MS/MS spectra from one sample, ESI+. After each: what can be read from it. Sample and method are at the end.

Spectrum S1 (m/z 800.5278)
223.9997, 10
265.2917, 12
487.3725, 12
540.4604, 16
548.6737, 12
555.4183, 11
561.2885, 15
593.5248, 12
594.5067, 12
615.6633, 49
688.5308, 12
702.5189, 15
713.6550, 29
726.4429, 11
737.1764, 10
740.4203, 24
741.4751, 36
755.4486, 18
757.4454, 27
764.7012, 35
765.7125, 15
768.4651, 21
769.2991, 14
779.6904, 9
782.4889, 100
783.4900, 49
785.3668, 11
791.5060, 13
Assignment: Tentative composition C42H70N7O8+. Another ion of the same compound would help confirm this. RT 598 s.

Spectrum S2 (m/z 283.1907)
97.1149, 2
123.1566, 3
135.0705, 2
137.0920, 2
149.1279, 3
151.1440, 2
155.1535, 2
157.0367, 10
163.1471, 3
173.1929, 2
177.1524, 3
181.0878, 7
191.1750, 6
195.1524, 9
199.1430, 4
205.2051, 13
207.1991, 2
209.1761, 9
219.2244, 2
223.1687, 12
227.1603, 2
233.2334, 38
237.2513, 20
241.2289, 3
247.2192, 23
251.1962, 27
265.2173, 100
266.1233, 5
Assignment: Tentative composition C16H27O4+. This scan alone may not settle the call. Some main peaks are unassigned, so the spectrum may be mixed. RT 625 s.

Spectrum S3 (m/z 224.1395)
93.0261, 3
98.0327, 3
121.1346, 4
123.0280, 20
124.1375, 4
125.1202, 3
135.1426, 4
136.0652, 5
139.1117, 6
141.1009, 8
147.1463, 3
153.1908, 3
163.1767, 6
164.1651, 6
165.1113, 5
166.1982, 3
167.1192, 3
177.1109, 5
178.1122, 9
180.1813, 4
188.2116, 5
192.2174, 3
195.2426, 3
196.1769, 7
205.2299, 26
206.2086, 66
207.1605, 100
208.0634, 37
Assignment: Tentative composition C11H18N3O2+. This scan alone may not settle the call. Some main peaks are unassigned, so the spectrum may be mixed. RT 633 s.

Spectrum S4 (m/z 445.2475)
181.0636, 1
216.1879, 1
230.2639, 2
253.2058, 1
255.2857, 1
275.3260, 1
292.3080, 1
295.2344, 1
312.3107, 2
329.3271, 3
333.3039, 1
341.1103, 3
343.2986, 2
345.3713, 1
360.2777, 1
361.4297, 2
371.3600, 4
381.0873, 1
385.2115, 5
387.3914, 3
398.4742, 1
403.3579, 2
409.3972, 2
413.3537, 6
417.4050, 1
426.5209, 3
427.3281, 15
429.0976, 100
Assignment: Likely siloxane background ion. This scan alone may not settle the call. RT 590 s.

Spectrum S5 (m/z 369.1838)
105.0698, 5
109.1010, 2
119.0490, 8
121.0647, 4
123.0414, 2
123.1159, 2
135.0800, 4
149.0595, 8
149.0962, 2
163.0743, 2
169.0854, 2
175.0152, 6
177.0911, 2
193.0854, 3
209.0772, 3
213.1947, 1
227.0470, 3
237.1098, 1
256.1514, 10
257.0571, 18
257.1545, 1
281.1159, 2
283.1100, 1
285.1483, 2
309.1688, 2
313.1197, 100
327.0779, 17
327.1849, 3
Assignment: Mass differences fit C4H8 to 313.1197. Low-mass fragments fit 105.0698 C8H9+. No formula scored well. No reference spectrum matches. RT 651 s.

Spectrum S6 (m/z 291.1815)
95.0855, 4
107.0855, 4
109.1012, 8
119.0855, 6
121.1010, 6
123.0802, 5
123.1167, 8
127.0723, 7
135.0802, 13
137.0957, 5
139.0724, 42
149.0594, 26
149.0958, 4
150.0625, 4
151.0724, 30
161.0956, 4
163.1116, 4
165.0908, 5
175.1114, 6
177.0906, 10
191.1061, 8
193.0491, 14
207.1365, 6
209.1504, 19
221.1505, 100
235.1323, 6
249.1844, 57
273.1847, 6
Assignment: Low-mass fragments fit 123.1167 C9H15+, 121.1010 C9H13+, 119.0855 C9H11+, 109.1012 C8H13+. No formula scored well. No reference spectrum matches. RT 685 s.

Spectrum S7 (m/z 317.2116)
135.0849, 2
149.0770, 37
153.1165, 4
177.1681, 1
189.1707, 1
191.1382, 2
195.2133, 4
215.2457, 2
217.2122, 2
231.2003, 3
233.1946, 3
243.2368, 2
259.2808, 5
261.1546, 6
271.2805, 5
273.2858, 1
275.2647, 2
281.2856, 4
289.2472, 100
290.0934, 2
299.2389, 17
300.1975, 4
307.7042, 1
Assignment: Composition C20H29O3+; not identified further. This scan alone may not settle the call. Some main peaks are unassigned, so the spectrum may be mixed. RT 687 s.

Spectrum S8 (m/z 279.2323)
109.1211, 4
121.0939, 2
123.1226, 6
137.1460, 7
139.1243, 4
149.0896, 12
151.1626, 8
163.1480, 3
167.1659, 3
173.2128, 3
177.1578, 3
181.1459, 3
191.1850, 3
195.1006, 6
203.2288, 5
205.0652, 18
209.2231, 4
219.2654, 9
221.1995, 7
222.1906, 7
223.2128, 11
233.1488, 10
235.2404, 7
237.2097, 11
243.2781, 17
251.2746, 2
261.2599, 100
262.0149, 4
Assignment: Composition C18H31O2+; not identified further. This scan alone may not settle the call. Some main peaks are unassigned, so the spectrum may be mixed. RT 626 s.

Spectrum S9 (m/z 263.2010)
109.1012, 3 C8H13+ (C9H14O2 lost)
123.0805, 3 C8H11O+ (C9H16O lost)
123.1168, 10 C9H15+ (C8H12O2 lost)
132.1382, 15
135.0804, 26 C9H11O+ (C8H16O lost)
147.0802, 4 C10H11O+ (C7H16O lost)
149.0596, 5 C9H9O2+ (C8H18 lost)
149.0960, 10 C10H13O+ (C7H14O lost)
151.0753, 16 C9H11O2+ (C8H16 lost)
161.0959, 4 C11H13O+ (C6H14O lost)
163.1116, 7 C11H15O+ (C6H12O lost)
165.0909, 3 C10H13O2+ (C7H14 lost)
175.1116, 21 C12H15O+ (C5H12O lost)
177.1272, 5 C12H17O+ (C5H10O lost)
179.0701, 4
179.1065, 12 C11H15O2+ (C6H12 lost)
189.1273, 13 C13H17O+ (C4H10O lost)
193.1221, 6 C12H17O2+ (C5H10 lost)
203.1429, 3 C14H19O+ (C3H8O lost)
207.1014, 3
207.1377, 8 C13H19O2+ (C4H8 lost)
217.1585, 3 C15H21O+ (C2H6O lost)
219.1377, 8 C14H19O2+ (C3H8 lost)
235.1326, 35
245.1535, 8
245.1899, 8 C17H25O+ (H2O lost)
245.2260, 5
263.2004, 100 C17H27O2+ precursor
Assignment: Tentative composition C17H27O2+. RT 664 s.

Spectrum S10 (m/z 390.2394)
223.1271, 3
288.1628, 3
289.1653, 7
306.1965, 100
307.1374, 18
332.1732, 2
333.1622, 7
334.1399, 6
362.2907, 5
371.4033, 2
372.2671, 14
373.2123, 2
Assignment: Tentative formulas, best first: C21H32N3O4+ (48% of fragment height). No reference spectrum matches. RT 595 s.

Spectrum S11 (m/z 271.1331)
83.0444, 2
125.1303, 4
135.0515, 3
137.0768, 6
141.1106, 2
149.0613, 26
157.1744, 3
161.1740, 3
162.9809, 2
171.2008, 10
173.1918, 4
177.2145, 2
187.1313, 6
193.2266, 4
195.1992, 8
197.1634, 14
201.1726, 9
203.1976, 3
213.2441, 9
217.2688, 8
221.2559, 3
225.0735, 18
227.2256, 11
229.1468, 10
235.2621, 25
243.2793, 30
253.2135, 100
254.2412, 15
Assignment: Composition C17H19O3+; not identified further. This scan alone may not settle the call. Some main peaks are unassigned, so the spectrum may be mixed. RT 661 s.

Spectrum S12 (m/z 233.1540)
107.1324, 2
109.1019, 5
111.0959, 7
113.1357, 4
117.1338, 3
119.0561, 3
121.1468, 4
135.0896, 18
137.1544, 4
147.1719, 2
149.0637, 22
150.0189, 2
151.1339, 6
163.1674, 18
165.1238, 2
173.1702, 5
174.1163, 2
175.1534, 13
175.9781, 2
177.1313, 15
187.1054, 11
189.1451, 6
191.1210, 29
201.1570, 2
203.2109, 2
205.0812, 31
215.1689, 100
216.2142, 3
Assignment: Tentative composition C15H21O2+. This scan alone may not settle the call. Some main peaks are unassigned, so the spectrum may be mixed. RT 649 s.

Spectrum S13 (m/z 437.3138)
96.0807, 37 C6H10N+
98.0963, 4 C6H12N+
98.9843, 4
109.1011, 1
114.0913, 2
149.0600, 1
154.1224, 2
169.1333, 12 C9H17N2O+
249.2321, 2
308.1964, 41 C16H26N3O3+ (C7H15NO lost)
364.2476, 2
374.2432, 29 C21H32N3O3+ (C2H9NO lost)
392.2534, 100 C21H34N3O4+ (C2H7N lost)
Assignment: Tentative composition C23H41N4O4+. RT 669 s.

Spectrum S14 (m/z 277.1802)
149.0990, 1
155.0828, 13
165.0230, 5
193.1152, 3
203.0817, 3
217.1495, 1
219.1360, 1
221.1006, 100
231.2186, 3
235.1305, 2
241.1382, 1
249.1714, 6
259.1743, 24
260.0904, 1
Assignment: Composition C17H25O3+; not identified further. This scan alone may not settle the call. Some main peaks are unassigned, so the spectrum may be mixed. RT 608 s.

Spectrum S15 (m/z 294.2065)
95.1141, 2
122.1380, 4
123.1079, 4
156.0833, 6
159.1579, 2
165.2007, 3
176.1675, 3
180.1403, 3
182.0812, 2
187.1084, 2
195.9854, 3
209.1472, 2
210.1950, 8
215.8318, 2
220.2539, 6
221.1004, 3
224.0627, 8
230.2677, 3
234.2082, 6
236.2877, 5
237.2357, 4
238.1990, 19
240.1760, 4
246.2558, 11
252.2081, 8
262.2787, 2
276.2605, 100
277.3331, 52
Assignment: Tentative composition C17H28NO3+. Some main peaks are unassigned, so the spectrum may be mixed. RT 623 s.

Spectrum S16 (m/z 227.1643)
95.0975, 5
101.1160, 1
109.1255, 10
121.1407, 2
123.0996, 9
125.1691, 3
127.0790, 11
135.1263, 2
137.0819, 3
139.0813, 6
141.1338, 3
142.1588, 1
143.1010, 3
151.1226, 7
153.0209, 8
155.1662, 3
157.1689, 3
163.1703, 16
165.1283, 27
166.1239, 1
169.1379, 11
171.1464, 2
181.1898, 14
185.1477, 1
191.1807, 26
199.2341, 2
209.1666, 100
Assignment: Tentative composition C13H23O3+. This scan alone may not settle the call. Some main peaks are unassigned, so the spectrum may be mixed. RT 630 s.

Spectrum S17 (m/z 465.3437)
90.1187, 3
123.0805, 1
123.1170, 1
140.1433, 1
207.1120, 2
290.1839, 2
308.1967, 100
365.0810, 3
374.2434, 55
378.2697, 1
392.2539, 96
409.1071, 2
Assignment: Tentative formulas, best first: C25H45N4O4+ (82% of fragment height). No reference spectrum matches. RT 599 s.

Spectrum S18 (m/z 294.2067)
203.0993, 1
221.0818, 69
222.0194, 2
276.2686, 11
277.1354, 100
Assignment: Tentative composition C17H28NO3+. Some main peaks are unassigned, so the spectrum may be mixed. RT 688 s.

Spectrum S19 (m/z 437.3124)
207.1121, 1
290.1857, 1
308.1965, 79 C16H26N3O3+ (C7H15NO lost)
374.2433, 47 C21H32N3O3+ (C2H9NO lost)
392.2536, 100 C21H34N3O4+ (C2H7N lost)
Assignment: Tentative composition C23H41N4O4+. RT 591 s.

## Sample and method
Organism or sample type: Homo sapiens
MS platform: LTQ Orbitrap Velos
Study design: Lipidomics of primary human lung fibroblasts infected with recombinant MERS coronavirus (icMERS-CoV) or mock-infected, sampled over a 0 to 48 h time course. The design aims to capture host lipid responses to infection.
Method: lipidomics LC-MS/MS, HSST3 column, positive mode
Material: primary lung fibroblasts
Time: 36 h
Treatment: icMERS-CoV infection
Dataset: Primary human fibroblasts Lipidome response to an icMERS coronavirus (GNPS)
